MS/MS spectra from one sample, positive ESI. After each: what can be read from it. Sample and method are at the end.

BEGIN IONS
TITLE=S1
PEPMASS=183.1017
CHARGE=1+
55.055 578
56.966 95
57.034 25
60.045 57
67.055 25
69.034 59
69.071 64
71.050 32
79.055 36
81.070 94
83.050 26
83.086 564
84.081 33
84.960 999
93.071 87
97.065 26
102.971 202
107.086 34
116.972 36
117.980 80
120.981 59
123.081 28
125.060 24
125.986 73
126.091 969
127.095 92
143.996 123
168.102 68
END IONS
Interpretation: Tentative composition C10H15O3+. A better scan would help confirm this. Some main peaks are unassigned, so the spectrum may be mixed. It comes off at 2.4 min.

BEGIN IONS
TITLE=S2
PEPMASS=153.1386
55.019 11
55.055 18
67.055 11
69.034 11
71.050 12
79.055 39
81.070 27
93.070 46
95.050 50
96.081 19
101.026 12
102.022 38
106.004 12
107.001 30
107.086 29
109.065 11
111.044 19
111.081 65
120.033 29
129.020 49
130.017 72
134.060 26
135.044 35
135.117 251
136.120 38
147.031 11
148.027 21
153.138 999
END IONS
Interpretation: Tentative composition C9H17N2+. A better scan would help confirm this. It comes off at 2.4 min.

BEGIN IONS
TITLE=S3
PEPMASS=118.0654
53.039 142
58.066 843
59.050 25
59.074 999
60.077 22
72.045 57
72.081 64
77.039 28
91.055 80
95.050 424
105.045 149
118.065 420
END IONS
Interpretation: The ion is C8H8N+. It comes off at 2.4 min.

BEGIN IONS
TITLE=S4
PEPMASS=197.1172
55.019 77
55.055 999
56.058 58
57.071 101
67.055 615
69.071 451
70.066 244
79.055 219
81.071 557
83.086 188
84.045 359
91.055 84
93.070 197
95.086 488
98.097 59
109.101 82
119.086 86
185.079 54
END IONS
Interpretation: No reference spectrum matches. No formula scored well. By mass alone: 119.086 C9H11+, 109.101 C8H13+, 95.086 C7H11+, 93.070 C7H9+, 91.055 C7H7+, 83.086 C6H11+, 81.071 C6H9+, 79.055 C6H7+. It comes off at 2.5 min.

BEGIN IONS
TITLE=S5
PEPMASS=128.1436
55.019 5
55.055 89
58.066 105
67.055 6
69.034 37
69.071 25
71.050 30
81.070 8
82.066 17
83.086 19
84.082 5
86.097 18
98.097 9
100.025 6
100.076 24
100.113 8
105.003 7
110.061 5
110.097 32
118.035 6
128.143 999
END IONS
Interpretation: Ion C8H18N+, likely [M+H]+ of C8H17N; structure open. It comes off at 2.4 min.
Fragment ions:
- 55.055 C4H7+ loss of C4H11N
- 58.066 C3H8N+ loss of C5H10
- 67.055 C5H7+ loss of C3H11N
- 69.071 C5H9+ loss of C3H9N
- 83.086 C6H11+ loss of C2H7N
- 84.082 C5H10N+ loss of C3H8
- 86.097 C5H12N+ loss of C3H6
- 98.097 C6H12N+ loss of C2H6
- 100.113 C6H14N+ loss of C2H4
- 128.143 C8H18N+ precursor
Chance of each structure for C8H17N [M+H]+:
- N-ethylhex-2-en-1-amine, CCCC=CCNCC, p=0.21
- N-Ethyl-hexahydro-1H-azepine, CCN1CCCCCC1, p=0.05
- N-Ethylcyclohexylamine, CCNC1CCCCC1, p=0.03
- other, p=0.71

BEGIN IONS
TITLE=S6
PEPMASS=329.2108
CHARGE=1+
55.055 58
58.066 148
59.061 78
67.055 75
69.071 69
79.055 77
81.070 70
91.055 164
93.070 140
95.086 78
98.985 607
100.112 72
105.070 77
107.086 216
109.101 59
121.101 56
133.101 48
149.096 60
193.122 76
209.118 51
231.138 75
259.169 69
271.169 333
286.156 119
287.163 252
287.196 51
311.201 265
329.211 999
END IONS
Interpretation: Ion C21H29O3+, likely [M+H]+ of C21H28O3; structure open. Likely class: Benzopyrans. It comes off at 2.3 min.
Fragment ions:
- 55.055 C4H7+
- 67.055 C5H7+
- 69.071 C5H9+
- 79.055 C6H7+
- 81.070 C6H9+
- 91.055 C7H7+
- 93.070 C7H9+
- 95.086 C7H11+
- 105.070 C8H9+
- 107.086 C8H11+
- 109.101 C8H13+
- 121.101 C9H13+
- 133.101 C10H13+
- 149.096 C10H13O+
- 193.122 C12H17O2+
- 209.118 C12H17O3+
- 231.138 C15H19O2+ loss of C6H10O
- 259.169 C17H23O2+ loss of C4H6O
- 271.169 C18H23O2+ loss of C3H6O
- 286.156 C18H22O3+•
- 311.201 C21H27O2+ loss of H2O
- 329.211 C21H29O3+ precursor
Chance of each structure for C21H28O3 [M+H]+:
- CCCCCc1cc(O)c2c(c1)OC(C)(C)C1=C2CC(C)CC1=O, p=0.11
- CCCCCc1cc(O)c2c(c1)OC(C)(C)C1=C2C(=O)C(C)CC1, p=0.05
- other, p=0.84

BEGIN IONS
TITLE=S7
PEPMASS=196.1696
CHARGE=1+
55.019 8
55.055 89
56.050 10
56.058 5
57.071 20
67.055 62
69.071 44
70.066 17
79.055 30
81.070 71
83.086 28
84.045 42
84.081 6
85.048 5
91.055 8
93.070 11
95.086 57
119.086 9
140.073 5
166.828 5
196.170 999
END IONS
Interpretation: Ion C12H22NO+, likely [M+H]+ of C12H21NO; structure open. It comes off at 2.4 min.
Fragment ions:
- 55.019 C3H3O+
- 55.055 C4H7+
- 56.050 C3H6N+
- 57.071 C4H9+
- 67.055 C5H7+
- 69.071 C5H9+
- 70.066 C4H8N+
- 79.055 C6H7+
- 81.070 C6H9+
- 83.086 C6H11+
- 84.045 C4H6NO+
- 84.081 C5H10N+
- 91.055 C7H7+
- 93.070 C7H9+
- 95.086 C7H11+
- 119.086 C9H11+ loss of C3H11NO
- 196.170 C12H22NO+ precursor
Chance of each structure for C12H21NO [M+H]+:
- 5-[(E)-oct-1-enyl]pyrrolidin-2-one, CCCCCCC=CC1CCC(=O)N1, p=0.17
- other, p=0.83

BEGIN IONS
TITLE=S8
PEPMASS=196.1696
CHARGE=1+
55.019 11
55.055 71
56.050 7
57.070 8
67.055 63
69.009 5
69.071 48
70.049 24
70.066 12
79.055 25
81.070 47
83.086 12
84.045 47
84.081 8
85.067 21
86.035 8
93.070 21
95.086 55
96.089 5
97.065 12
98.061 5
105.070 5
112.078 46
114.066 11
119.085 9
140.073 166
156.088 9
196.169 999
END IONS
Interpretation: Ion C12H22NO+, likely [M+H]+ of C12H21NO; structure open. A better scan would help confirm this. It comes off at 2.3 min.
Fragment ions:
- 55.019 C3H3O+
- 55.055 C4H7+
- 56.050 C3H6N+
- 57.070 C4H9+
- 67.055 C5H7+
- 69.071 C5H9+
- 70.066 C4H8N+
- 79.055 C6H7+
- 81.070 C6H9+
- 83.086 C6H11+
- 84.045 C4H6NO+
- 84.081 C5H10N+
- 93.070 C7H9+
- 95.086 C7H11+
- 97.065 C6H9O+ loss of C6H13N
- 119.085 C9H11+ loss of C3H11NO
- 196.169 C12H22NO+ precursor
Chance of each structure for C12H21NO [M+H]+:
- 5-[(E)-oct-1-enyl]pyrrolidin-2-one, CCCCCCC=CC1CCC(=O)N1, p=0.15
- other, p=0.85

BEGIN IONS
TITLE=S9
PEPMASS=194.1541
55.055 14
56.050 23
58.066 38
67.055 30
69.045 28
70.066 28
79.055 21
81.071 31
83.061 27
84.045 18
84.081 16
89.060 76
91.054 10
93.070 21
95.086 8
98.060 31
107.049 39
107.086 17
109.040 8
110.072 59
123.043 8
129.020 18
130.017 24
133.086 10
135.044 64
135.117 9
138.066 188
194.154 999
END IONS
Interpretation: Tentative composition C12H20NO+. This spectrum alone may not be enough to confirm it. It comes off at 2.3 min.

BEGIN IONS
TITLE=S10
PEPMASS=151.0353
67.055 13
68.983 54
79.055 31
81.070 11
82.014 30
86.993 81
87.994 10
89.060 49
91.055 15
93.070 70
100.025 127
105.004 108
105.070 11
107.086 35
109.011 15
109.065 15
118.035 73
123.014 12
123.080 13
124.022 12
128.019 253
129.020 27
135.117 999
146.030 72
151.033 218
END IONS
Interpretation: Likely magnesium adduct ion: MgC5H7N2O2+. A better scan would help confirm this. It comes off at 2.3 min.

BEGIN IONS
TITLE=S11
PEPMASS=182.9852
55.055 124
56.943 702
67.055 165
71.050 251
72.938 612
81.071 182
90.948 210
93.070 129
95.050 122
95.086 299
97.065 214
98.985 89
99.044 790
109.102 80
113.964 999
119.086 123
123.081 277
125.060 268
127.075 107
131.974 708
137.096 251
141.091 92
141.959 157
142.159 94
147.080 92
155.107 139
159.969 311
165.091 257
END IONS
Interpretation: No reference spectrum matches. No formula scored well. It comes off at 2.4 min.

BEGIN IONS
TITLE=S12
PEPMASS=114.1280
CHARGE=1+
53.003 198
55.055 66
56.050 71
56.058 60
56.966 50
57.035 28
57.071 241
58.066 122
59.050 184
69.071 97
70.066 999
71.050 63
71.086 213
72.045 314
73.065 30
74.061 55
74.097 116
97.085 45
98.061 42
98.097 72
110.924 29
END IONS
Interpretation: Ion C7H16N+, likely [M+H]+ of C7H15N; structure open. A better scan would help confirm this. It comes off at 2.3 min.
Fragment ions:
- 55.055 C4H7+ loss of C3H9N
- 56.050 C3H6N+ loss of C4H10
- 57.071 C4H9+ loss of C3H7N
- 58.066 C3H8N+ loss of C4H8
- 69.071 C5H9+ loss of C2H7N
- 70.066 C4H8N+ loss of C3H8
- 71.086 C5H11+ loss of C2H5N
- 74.097 C4H12N+ loss of C3H4
- 98.097 C6H12N+ loss of CH4
Chance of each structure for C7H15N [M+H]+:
- Azocane, C1CCCNCCC1, p=0.11
- 2,6-Dimethylpiperidine, CC1CCCC(C)N1, p=0.05
- 2-ethylpiperidine, CCC1CCCCN1, p=0.04
- 2,4-dimethylpiperidine, CC1CCNC(C)C1, p=0.04
- other, p=0.76

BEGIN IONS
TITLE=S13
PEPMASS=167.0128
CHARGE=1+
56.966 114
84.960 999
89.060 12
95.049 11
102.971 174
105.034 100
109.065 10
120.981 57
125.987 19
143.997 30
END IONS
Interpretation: Likely inorganic or metal-containing ion. It comes off at 2.3 min.

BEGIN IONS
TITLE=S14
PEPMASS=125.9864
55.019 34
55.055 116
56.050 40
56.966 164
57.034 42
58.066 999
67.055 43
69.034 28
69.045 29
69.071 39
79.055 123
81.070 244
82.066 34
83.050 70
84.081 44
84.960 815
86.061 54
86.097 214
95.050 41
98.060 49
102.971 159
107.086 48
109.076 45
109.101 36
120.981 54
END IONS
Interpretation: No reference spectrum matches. No formula scored well. It comes off at 2.3 min.

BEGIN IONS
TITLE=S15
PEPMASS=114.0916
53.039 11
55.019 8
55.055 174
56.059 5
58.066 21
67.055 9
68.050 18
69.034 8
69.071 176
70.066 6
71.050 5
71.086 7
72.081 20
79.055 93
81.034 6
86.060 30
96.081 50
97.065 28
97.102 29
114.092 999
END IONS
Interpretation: [M+H]+ of C6H11NO; best candidate, uncertain: Caprolactam, OC1=NCCCCC1. It comes off at 2.3 min.
Fragment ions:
- 53.039 C4H5+ loss of C2H7NO
- 55.019 C3H3O+ loss of C3H9N
- 55.055 C4H7+ loss of C2H5NO
- 58.066 C3H8N+ loss of C3H4O
- 67.055 C5H7+ loss of CH5NO
- 68.050 C4H6N+ loss of C2H6O
- 69.034 C4H5O+ loss of C2H7N
- 69.071 C5H9+ loss of CH3NO
- 71.086 C5H11+ loss of HNCO
- 72.081 C4H10N+ loss of C2H2O
- 79.055 C6H7+ loss of H2O + NH3
- 86.060 C4H8NO+ loss of C2H4
- 96.081 C6H10N+ loss of H2O
- 97.065 C6H9O+ loss of NH3
- 114.092 C6H12NO+ precursor
Chance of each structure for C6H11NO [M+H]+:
- Caprolactam, OC1=NCCCCC1, p=0.54
- Cyclohexanone oxime, ON=C1CCCCC1, p=0.07
- other, p=0.39

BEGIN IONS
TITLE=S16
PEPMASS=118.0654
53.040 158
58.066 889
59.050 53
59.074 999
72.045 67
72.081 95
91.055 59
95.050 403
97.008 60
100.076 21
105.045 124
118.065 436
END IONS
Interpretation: The ion is C8H8N+. It comes off at 2.3 min.

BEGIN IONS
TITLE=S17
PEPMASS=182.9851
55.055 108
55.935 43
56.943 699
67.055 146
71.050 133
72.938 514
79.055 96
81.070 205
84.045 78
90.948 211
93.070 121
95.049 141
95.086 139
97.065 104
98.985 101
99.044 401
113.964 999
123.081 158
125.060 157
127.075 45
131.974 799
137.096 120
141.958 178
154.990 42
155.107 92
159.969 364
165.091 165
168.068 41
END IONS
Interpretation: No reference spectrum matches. No formula scored well. It comes off at 2.3 min.

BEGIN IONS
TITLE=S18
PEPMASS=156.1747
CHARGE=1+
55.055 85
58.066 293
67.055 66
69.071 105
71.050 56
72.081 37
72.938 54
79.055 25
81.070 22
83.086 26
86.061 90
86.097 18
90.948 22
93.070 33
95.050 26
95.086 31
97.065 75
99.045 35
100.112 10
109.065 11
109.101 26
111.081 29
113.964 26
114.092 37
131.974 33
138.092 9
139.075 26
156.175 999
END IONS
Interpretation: Tentative composition C10H22N+. A better scan would help confirm this. It comes off at 2.4 min.
Fragment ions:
- 55.055 C4H7+
- 67.055 C5H7+ loss of C5H15N
- 69.071 C5H9+ loss of C5H13N
- 81.070 C6H9+ loss of C4H13N
- 83.086 C6H11+ loss of C4H11N
- 156.175 C10H22N+ precursor

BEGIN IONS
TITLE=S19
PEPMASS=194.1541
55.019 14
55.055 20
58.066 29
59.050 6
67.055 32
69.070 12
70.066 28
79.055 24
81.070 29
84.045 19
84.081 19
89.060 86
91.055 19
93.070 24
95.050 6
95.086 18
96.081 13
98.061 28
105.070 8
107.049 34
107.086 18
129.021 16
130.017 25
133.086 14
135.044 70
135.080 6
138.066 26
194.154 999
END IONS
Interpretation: Tentative composition C12H20NO+. This spectrum alone may not be enough to confirm it. It comes off at 2.5 min.
Fragment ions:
- 55.019 C3H3O+
- 55.055 C4H7+
- 58.066 C3H8N+
- 59.050 C3H7O+
- 67.055 C5H7+
- 69.070 C5H9+
- 70.066 C4H8N+
- 79.055 C6H7+
- 81.070 C6H9+
- 84.045 C4H6NO+
- 84.081 C5H10N+
- 91.055 C7H7+
- 93.070 C7H9+
- 95.050 C6H7O+ loss of C6H13N
- 95.086 C7H11+ loss of C5H9NO
- 96.081 C6H10N+ loss of C6H10O
- 98.061 C5H8NO+ loss of C7H12
- 105.070 C8H9+ loss of C4H11NO
- 107.049 C7H7O+ loss of C5H13N
- 107.086 C8H11+ loss of C4H9NO
- 135.080 C9H11O+ loss of C3H9N
- 194.154 C12H20NO+ precursor
Chance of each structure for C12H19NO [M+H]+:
- 1-azatricyclo[7.3.1.05,13]tridecan-2-one, O=C1CCC2CCCC3CCCN1C32, p=0.12
- other, p=0.88

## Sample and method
Species named by the depositors: Water
Method: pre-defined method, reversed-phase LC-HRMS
Material: river water passive sampler extract
Accession: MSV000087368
